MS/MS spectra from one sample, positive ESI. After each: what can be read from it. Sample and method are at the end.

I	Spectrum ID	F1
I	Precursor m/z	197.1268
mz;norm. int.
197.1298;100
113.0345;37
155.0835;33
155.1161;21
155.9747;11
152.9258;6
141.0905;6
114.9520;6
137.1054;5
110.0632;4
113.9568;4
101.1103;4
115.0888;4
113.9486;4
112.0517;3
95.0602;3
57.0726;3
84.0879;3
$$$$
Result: Precursor loses C2H2O to 155.1161, C2H4O2 to 137.1054. Small ions: 113.0345 C4H5N2O2+, 95.0602 C5H7N2+. RT 5.0 min.

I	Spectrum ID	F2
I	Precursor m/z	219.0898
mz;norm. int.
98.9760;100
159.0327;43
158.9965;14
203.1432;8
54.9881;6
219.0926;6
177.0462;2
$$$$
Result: Likely metal adduct ion. RT 5.0 min.

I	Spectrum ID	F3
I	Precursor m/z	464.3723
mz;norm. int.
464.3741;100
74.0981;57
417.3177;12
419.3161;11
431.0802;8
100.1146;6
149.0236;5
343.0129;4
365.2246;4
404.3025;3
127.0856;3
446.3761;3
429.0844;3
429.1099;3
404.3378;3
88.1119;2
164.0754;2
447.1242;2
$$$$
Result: Ion formula probably C28H50NO4+. A better scan would help confirm this. RT 5.0 min.

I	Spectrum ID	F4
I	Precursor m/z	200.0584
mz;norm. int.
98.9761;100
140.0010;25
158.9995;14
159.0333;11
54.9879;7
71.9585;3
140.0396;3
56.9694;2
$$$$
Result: Reads as calcium adduct ion (CaC7H14NO3+). RT 5.0 min.

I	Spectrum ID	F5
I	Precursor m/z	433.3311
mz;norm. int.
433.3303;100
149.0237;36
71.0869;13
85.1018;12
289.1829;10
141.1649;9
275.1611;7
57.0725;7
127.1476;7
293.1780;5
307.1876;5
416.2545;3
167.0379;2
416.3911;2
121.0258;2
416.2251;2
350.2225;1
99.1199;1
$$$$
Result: C27H45O4+; most likely C27H44O4 as [M+H]+. No structure assigned. A better scan would help confirm this. RT 5.0 min.
Structure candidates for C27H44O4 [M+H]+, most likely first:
- CC(CCCOC(=O)c1ccccc1C(=O)OCCC(C)CC(C)(C)C)CC(C)(C)C (in silico) 7%
- CCCOC(=O)CCC(C)C1CCC2C3CCC4CC(=O)CCC4(C)C3CC(O)C12C 4%
- CC(C)CCCCCCCOC(=O)c1ccccc1C(=O)OCCCCCCC(C)C 3%
- none of these 86%
Peak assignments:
- m/z 85.1018 C6H13+
- m/z 127.1476 C9H19+
- m/z 141.1649 C10H21+
- m/z 149.0237 C8H5O3+
- m/z 433.3303 C27H45O4+ (precursor)

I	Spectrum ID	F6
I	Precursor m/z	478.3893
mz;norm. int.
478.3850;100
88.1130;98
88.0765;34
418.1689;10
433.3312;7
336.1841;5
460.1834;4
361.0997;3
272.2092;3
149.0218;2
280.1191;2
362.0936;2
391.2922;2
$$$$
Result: Tentative formulas, best first: C29H52NO4+, score 0.64. If C29H52NO4+: fragments: 433.3312 C27H45O4+, 88.1130 C5H14N+, 88.0765 C4H10NO+. RT 5.0 min.

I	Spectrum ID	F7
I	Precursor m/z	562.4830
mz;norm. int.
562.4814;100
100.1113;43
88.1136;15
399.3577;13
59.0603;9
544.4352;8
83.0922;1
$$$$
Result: Small ions: 100.1113 C6H14N+, 59.0603 C2H7N2+. RT 5.0 min.

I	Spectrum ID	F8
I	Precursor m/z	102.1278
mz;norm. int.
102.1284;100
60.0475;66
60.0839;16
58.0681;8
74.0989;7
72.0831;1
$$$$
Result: Ion formula probably C6H16N+. RT 5.0 min.

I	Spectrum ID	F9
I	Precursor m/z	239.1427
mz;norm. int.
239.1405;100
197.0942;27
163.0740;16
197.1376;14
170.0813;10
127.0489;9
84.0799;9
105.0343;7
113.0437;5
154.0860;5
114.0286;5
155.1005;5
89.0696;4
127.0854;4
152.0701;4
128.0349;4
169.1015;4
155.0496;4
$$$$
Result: Small ions: 169.1015 C13H13+. RT 5.0 min.

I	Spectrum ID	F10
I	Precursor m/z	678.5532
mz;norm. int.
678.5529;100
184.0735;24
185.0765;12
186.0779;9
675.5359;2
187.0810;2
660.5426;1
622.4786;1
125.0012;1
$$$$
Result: Tentative formulas, best first: C36H77N3O6P+, score 0.37. RT 5.1 min.

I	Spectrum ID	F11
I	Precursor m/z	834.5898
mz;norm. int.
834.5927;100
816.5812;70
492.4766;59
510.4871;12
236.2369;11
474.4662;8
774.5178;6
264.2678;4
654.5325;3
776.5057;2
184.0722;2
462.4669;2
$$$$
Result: Tentatively the lipid Hex2Cer 32:1;O2 (C44H83NO13, [M+H]+). RT 5.1 min.
Peak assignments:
- m/z 236.2369 C16H30N+
- m/z 264.2678 C18H34N+
- m/z 474.4662 C32H60NO+
- m/z 492.4766 C32H62NO2+
- m/z 510.4871 C32H64NO3+
- m/z 654.5325 C38H72NO7+ (C6H12O6 lost)
- m/z 816.5812 C44H82NO12+ (H2O lost)
- m/z 834.5927 C44H84NO13+ (precursor)

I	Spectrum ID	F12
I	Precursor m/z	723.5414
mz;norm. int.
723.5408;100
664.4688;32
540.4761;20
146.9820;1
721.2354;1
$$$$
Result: Tentatively the lipid SM 34:2;O2 (C39H77N2O6P, [M+Na]+). RT 5.2 min.
Peak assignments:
- m/z 664.4688 C36H68NNaO6P+ (C3H9N lost)
- m/z 723.5408 C39H77N2NaO6P+ (precursor)

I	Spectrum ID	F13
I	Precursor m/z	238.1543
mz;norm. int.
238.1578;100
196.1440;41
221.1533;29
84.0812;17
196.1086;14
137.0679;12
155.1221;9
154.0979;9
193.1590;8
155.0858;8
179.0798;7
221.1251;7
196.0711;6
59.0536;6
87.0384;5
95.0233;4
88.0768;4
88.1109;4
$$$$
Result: Precursor loses C2H2O to 196.1440, C3H9N to 179.0798. Tentative formulas, best first: C12H20N3O2+, score 0.82. Top candidate: [M+H]+ of C12H19N3O2. If C12H20N3O2+: fragments: 196.1440 C10H18N3O+, 196.1086 C9H14N3O2+, 154.0979 C7H12N3O+, 95.0233 C4H3N2O+, 88.0768 C4H10NO+, 84.0812 C5H10N+. RT 5.3 min.

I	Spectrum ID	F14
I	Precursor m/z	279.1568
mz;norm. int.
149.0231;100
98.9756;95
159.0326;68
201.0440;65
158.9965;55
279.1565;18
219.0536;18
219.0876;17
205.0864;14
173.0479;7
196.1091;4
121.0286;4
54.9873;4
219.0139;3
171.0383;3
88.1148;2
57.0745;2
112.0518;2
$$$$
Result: Reads as calcium adduct ion (CaC10H27N2O4+). RT 5.3 min.

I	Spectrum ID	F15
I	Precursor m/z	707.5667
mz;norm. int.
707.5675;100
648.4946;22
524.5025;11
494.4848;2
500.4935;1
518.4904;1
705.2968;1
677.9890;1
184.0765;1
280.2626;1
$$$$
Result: Precursor loses C3H9N to 648.4946. Tentative formulas, best first: C38H80N2O7P+, score 0.19. RT 5.3 min.

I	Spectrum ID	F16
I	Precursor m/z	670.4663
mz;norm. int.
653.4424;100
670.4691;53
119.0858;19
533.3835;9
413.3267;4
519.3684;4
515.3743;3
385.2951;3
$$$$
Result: C40H64NO7+; most likely C40H60O7 as [M+NH4]+. No structure assigned. RT 5.4 min.
Structure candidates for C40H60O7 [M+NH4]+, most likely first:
- CCCCCCCCCCCCCCCCCC(=O)OCC(O)C1OC(c2ccc(C)cc2)OC2COC(c3ccc(C)cc3)OC21 30%
- CCCCCCCCCCCCCCCCCC(=O)OCC(O)C1OC(c2ccc(C)c(C)c2)OC2COC(c3ccccc3)OC21 (in silico) 3%
- CCCCCCCCCCCCCCCC(=O)OCC(O)C1OC(c2ccc(CC)cc2)OC2COC(c3ccc(CC)cc3)OC21 (in silico) 3%
- none of these 64%
Peak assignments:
- m/z 119.0858 C9H11+
- m/z 413.3267 C24H45O5+
- m/z 533.3835 C32H53O6+ (C8H11NO lost)
- m/z 653.4424 C40H61O7+ (NH3 lost)
- m/z 670.4691 C40H64NO7+ (precursor)

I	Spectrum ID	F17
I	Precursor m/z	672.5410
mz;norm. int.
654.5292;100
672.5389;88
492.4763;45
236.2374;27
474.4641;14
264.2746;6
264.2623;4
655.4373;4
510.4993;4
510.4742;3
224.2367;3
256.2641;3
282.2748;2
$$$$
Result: Probably HexCer 32:1;O2, C38H73NO8, as [M+H]+. RT 5.4 min.
Peak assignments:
- m/z 236.2374 C16H30N+
- m/z 474.4641 C32H60NO+ (C6H14O7 lost)
- m/z 492.4763 C32H62NO2+ (C6H12O6 lost)
- m/z 654.5292 C38H72NO7+ (H2O lost)
- m/z 672.5389 C38H74NO8+ (precursor)

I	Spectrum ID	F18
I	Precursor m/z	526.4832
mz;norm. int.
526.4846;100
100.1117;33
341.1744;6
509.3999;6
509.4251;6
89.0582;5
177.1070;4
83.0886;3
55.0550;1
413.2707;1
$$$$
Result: Small ions: 100.1117 C6H14N+. Tentative formulas, best first: C32H64NO4+, score 0.29. RT 5.5 min.

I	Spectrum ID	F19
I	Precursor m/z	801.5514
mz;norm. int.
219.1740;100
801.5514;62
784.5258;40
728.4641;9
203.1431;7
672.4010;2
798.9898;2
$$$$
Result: [M+NH4]+ of C48H69N3O6; best candidate, uncertain: Irganox 3114, CC(C)(C)c1cc(Cn2c(=O)n(Cc3cc(C(C)(C)C)c(O)c(C(C)(C)C)c3)c(=O)n(Cc3cc(C(C)(C)C)c(O)c(C(C)(C)C)c3)c2=O)cc(C(C)(C)C)c1O. Likely class: Benzene and substituted derivatives. RT 5.5 min.
Structure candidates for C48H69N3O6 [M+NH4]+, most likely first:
- Irganox 3114, CC(C)(C)c1cc(Cn2c(=O)n(Cc3cc(C(C)(C)C)c(O)c(C(C)(C)C)c3)c(=O)n(Cc3cc(C(C)(C)C)c(O)c(C(C)(C)C)c3)c2=O)cc(C(C)(C)C)c1O 66%
- none of these 34%
Peak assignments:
- m/z 203.1431 C14H19O+
- m/z 219.1740 C15H23O+
- m/z 728.4641 C44H62N3O6+ (C4H11N lost)
- m/z 784.5258 C48H70N3O6+ (NH3 lost)
- m/z 801.5514 C48H73N4O6+ (precursor)

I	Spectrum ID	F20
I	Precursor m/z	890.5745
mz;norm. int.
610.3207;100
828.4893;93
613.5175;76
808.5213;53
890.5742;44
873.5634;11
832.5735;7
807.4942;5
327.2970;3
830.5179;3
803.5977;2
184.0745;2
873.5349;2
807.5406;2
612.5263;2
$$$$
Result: Composition C46H85NO13P+; not identified further. RT 5.6 min.

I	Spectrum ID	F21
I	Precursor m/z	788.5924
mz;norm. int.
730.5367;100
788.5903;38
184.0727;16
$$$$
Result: Ion formula probably C42H83N3O8P+. RT 5.6 min.
Structure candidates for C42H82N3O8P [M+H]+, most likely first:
- CCCCCCCCCCCCCCCC(=O)OCC(COP(=O)([O-])OCC[N+](C)(C)C)OC(=O)CCCCCCCCCCCCC1(CCCC)N=N1 14%
- CCCCCCCCCCCCCCCCCC(=O)OCC(COP(=O)([O-])OCC[N+](C)(C)C)OC(=O)CCCCCCCCCCC1(CCCC)N=N1 5%
- CCCCCCCCCCCCCCCCCC(=O)OCC(COP(=O)([O-])OCC[N+](C)(C)C)OC(=O)CCCCC1(CCCCCCCCCC)N=N1 3%
- none of these 78%
Peak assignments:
- m/z 730.5367 C40H77NO8P+ (C2H6N2 lost)
- m/z 788.5903 C42H83N3O8P+ (precursor)

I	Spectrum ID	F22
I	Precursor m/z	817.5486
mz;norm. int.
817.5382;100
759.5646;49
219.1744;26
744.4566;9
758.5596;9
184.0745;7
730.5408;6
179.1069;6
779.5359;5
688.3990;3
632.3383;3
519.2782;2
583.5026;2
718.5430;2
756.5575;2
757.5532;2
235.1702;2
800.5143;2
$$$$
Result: Composition C48H73N4O7+; not identified further. Likely class: Benzene and substituted derivatives. A better scan would help confirm this. RT 5.7 min.
Structure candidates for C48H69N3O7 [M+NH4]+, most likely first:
- CC(C)(C)c1cc(Cn2c(=O)n(Cc3cc(C(C)(C)C)c(O)c(C(C)(C)C)c3)c(=O)n(Cc3cc(C(C)(C)C)c(O)c(C(C)(C)CO)c3)c2=O)cc(C(C)(C)C)c1O (in silico) 7%
- CC(C)(C)c1cc(Cn2c(=O)n(Cc3cc(C(C)(C)C)c(O)c(C(C)(C)C)c3)c(=O)n(Cc3cc(C(C)(C)C)c(O)c(C(C)(C)C)c3O)c2=O)cc(C(C)(C)C)c1O (in silico) 5%
- none of these 88%
Peak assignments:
- m/z 179.1069 C11H15O2+
- m/z 219.1744 C15H23O+
- m/z 519.2782 C26H39N4O7+
- m/z 688.3990 C40H54N3O7+ (C8H19N lost)
- m/z 718.5430 C46H72NO5+ (C2HN3O2 lost)
- m/z 744.4566 C44H62N3O7+ (C4H11N lost)
- m/z 779.5359 C45H71N4O7+ (C3H2 lost)
- m/z 817.5382 C48H73N4O7+ (precursor)

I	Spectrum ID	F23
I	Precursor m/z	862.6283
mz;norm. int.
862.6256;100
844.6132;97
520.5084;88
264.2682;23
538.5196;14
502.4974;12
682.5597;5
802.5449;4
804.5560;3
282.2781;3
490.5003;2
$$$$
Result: Tentatively the lipid Hex2Cer 34:1;O2 (C46H87NO13, [M+H]+). RT 5.8 min.
Peak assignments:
- m/z 264.2682 C18H34N+
- m/z 502.4974 C34H64NO+
- m/z 520.5084 C34H66NO2+
- m/z 538.5196 C34H68NO3+
- m/z 682.5597 C40H76NO7+ (C6H12O6 lost)
- m/z 844.6132 C46H86NO12+ (H2O lost)
- m/z 862.6256 C46H88NO13+ (precursor)

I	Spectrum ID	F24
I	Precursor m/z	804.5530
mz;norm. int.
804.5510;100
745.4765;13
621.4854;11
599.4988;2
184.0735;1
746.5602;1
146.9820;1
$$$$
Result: C44H80NNaO8P+; most likely C44H80NO8P as [M+Na]+. No structure assigned. Likely class: Glycerophospholipids. RT 6.0 min.
Peak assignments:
- m/z 146.9820 C2H5NaO4P+
- m/z 745.4765 C41H71NaO8P+ (C3H9N lost)
- m/z 804.5510 C44H80NNaO8P+ (precursor)

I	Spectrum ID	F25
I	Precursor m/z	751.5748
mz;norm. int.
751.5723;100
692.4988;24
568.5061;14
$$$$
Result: [M+Na]+ of SM 36:2;O2, C41H81N2O6P. RT 6.0 min.
Peak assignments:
- m/z 692.4988 C38H72NNaO6P+ (C3H9N lost)
- m/z 751.5723 C41H81N2NaO6P+ (precursor)

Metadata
Sample origin: Homo sapiens
This injection: clinical group: scleroderma, high risk, borderline pulmonary pressures; material: plasma; method: reversed-phase LC-MS, positive mode, QTOF; treatment: rest
Project: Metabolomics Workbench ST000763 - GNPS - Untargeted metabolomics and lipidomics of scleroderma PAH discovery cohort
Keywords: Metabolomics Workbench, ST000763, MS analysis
